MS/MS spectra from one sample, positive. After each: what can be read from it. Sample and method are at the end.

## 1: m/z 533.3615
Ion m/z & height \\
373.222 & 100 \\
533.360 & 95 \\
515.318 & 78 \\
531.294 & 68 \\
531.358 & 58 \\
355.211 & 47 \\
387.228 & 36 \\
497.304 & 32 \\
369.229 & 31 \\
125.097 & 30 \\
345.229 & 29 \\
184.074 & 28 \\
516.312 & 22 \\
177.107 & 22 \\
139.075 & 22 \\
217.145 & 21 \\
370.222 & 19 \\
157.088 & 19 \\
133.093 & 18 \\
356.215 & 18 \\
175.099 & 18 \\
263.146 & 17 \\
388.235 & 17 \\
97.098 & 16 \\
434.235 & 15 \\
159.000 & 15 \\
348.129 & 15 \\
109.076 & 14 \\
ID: Low-mass fragments fit 125.097 C8H13O+, 109.076 C6H9N2+. Observed at 4.7 min.

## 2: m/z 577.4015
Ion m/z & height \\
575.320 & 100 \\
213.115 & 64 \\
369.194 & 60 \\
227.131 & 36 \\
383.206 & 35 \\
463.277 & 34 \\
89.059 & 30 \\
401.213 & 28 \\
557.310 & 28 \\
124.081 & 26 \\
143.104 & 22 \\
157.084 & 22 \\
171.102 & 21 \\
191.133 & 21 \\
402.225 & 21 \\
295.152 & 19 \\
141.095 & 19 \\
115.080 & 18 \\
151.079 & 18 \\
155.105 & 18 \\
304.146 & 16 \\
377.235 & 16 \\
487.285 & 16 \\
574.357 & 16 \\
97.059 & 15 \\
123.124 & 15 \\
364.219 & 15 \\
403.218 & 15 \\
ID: Low-mass fragments fit 171.102 C9H15O3+, 89.059 C4H9O2+. Possible markers: 89.059 (polyethylene glycol unit). Observed at 4.7 min.

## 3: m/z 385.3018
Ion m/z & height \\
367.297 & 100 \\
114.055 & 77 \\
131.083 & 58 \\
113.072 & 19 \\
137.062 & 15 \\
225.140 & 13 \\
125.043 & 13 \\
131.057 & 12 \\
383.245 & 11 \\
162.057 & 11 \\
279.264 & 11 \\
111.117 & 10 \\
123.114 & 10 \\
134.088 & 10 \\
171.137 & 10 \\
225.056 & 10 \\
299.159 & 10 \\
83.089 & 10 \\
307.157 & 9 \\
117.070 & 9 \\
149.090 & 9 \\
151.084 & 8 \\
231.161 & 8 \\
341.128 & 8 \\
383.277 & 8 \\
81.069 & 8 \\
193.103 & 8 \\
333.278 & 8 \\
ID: Low-mass fragments fit 117.070 C9H9+, 114.055 C5H8NO2+, 111.117 C8H15+, 81.069 C6H9+. Observed at 5.0 min.

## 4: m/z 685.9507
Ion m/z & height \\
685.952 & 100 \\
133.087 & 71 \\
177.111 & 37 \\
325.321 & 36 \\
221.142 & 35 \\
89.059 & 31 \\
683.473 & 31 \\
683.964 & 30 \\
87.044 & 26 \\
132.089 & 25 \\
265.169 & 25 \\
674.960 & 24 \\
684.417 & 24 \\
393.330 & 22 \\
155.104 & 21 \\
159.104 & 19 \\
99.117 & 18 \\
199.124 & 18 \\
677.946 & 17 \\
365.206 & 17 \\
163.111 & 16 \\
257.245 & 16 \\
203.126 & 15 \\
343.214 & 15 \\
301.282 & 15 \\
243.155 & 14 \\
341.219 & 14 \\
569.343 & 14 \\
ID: Low-mass fragments fit 99.117 C7H15+, 89.059 C4H9O2+, 87.044 C4H7O2+. Possible markers: 89.059 (polyethylene glycol unit). Observed at 6.0 min.

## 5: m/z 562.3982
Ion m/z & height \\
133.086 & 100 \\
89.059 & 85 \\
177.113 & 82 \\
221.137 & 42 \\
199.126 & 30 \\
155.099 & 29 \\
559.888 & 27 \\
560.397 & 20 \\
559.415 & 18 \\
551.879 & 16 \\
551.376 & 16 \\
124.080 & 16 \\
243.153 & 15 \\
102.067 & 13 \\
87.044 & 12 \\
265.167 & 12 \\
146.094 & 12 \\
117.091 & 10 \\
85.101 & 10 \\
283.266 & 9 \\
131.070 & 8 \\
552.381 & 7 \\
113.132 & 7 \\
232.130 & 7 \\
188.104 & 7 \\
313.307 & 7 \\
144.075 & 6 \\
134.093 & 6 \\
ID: Low-mass fragments fit 133.086 C6H13O3+, 117.091 C6H13O2+, 89.059 C4H9O2+, 87.044 C4H7O2+, 85.101 C6H13+. Possible markers: 133.086 (polyethylene glycol unit), 89.059 (polyethylene glycol unit). Observed at 7.5 min.

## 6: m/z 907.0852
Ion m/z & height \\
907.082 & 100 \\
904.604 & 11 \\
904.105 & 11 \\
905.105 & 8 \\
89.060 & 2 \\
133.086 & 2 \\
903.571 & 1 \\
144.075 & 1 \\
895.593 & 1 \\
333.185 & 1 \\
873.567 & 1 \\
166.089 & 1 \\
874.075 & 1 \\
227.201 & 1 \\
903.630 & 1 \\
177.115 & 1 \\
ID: Low-mass fragments fit 133.086 C6H13O3+, 89.060 C4H9O2+. Possible markers: 133.086 (polyethylene glycol unit), 89.060 (polyethylene glycol unit). Observed at 7.8 min.

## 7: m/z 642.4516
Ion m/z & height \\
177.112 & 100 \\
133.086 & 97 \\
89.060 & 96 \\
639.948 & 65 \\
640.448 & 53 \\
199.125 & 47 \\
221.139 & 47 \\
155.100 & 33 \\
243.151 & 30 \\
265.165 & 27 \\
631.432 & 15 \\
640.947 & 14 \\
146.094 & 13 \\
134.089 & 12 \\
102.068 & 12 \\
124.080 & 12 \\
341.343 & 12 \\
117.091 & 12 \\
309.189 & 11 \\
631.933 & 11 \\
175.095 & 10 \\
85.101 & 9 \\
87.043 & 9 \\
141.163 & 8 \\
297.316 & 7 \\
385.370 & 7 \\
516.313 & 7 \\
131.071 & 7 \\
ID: Low-mass fragments fit 141.163 C10H21+, 89.060 C4H9O2+, 87.043 C4H7O2+, 85.101 C6H13+. Possible markers: 89.060 (polyethylene glycol unit). Observed at 8.0 min.

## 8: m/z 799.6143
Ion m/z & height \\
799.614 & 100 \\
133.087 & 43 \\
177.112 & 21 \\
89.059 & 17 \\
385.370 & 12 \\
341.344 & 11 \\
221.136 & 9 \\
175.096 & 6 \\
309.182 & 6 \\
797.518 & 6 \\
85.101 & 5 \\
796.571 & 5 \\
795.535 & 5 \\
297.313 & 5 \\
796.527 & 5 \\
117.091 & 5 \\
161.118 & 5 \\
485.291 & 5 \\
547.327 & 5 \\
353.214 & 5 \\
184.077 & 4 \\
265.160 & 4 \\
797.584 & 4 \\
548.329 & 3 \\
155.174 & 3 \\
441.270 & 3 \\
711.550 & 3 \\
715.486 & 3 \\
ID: Tentative composition C42H87O13+. This scan alone may not settle the call. Observed at 8.2 min.
